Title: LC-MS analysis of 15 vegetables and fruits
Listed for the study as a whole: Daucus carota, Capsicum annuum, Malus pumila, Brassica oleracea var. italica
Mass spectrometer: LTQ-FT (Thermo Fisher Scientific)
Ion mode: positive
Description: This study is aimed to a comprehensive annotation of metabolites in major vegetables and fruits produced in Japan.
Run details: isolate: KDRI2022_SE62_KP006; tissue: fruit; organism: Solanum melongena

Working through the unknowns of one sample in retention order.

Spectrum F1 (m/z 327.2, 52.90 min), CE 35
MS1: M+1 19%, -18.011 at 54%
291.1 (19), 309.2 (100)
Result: Tentative composition C18H31O5+. This spectrum alone may not be enough to confirm it.

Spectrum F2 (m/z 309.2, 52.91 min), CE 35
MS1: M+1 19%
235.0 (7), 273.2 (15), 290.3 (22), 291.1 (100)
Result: Tentative composition C18H29O4+. This spectrum alone may not be enough to confirm it.

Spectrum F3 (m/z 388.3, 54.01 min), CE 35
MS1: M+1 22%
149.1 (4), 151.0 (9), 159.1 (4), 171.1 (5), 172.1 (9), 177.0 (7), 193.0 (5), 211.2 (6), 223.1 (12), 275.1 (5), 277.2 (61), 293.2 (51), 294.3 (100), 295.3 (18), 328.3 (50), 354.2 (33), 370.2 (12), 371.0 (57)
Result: Tentative composition C20H38NO6+. This spectrum alone may not be enough to confirm it.

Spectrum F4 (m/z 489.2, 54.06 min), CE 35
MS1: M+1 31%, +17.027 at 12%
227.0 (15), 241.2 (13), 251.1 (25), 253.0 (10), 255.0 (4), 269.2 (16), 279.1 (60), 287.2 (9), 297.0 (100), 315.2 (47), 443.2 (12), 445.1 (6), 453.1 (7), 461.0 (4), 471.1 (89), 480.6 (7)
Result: Tentative composition C23H30NaO10+. This spectrum alone may not be enough to confirm it.

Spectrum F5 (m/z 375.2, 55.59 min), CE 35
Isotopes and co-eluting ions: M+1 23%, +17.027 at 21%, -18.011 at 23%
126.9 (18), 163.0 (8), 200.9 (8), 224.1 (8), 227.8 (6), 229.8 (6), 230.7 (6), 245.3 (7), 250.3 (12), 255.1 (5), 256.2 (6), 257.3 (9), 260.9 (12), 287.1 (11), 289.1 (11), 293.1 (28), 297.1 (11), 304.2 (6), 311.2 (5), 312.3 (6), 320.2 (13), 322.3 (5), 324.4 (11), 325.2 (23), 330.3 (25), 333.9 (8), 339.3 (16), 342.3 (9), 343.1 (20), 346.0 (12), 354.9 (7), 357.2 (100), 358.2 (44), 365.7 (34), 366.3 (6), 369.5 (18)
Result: Tentative composition C18H31O8+. This spectrum alone may not be enough to confirm it.

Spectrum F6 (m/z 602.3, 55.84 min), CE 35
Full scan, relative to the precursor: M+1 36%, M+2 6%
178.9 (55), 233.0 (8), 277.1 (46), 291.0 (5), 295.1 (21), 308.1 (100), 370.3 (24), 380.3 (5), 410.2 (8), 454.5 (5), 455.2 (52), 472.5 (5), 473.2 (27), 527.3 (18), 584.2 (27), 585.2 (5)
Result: Tentative composition C28H48N3O9S+. This spectrum alone may not be enough to confirm it. (p = 0.70)

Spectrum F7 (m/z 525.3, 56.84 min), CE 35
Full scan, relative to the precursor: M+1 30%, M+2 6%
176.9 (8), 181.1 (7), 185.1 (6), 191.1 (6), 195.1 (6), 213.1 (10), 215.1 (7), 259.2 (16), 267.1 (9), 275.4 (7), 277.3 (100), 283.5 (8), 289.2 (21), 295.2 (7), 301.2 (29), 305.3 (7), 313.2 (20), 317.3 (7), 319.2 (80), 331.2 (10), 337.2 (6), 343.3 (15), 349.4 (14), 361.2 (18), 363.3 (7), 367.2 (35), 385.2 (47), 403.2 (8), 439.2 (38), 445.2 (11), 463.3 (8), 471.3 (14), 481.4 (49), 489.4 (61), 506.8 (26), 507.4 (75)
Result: Tentative composition C27H41O10+. This spectrum alone may not be enough to confirm it.

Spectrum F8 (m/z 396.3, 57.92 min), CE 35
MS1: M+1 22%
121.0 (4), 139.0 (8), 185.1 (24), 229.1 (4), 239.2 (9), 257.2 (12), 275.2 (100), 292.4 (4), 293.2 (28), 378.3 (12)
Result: Tentative composition C22H38NO5+. This spectrum alone may not be enough to confirm it. (p = 0.59)
